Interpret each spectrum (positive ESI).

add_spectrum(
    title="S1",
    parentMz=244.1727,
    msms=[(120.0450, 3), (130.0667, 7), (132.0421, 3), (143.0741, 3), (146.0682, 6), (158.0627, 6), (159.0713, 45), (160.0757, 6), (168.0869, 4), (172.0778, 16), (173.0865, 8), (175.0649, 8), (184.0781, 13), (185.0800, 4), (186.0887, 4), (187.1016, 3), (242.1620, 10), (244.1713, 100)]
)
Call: Best ion formula, uncertain: C16H22NO+. A better scan would help confirm this. RT = 3.7 min

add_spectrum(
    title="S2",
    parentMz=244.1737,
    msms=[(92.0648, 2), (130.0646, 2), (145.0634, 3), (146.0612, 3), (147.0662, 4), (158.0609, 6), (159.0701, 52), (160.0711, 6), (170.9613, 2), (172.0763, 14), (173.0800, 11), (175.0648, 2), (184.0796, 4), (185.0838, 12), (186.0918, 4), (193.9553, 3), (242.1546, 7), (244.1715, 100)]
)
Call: C16H22NO+; most likely C16H21NO as [M+H]+. No structure assigned. RT = 3.7 min

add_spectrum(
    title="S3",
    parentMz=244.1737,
    msms=[(105.0354, 4), (115.0557, 3, "C9H7+ loss of C7H15NO"), (130.0637, 3, "C9H8N+ loss of C7H14O"), (146.0552, 3), (151.9997, 3), (153.0703, 3), (158.0587, 3, "C10H8NO+ loss of C6H14"), (159.0692, 35), (160.0729, 12), (172.0775, 27, "C11H10NO+ loss of C5H12"), (173.0899, 6), (175.0641, 6), (184.0773, 12), (186.0768, 3), (187.0455, 3), (201.1126, 3), (242.1522, 10), (244.1708, 100, "C16H22NO+ (precursor)")]
)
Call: C16H22NO+; most likely C16H21NO as [M+H]+. No structure assigned. Class: Quinolines and derivatives. RT = 3.8 min

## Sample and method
Sample origin: Pseudomonas aeruginosa
Instrument: microTOF LC
Genotype: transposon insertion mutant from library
Strain: PA14
Extract: ethyl acetate/methanol
Dataset: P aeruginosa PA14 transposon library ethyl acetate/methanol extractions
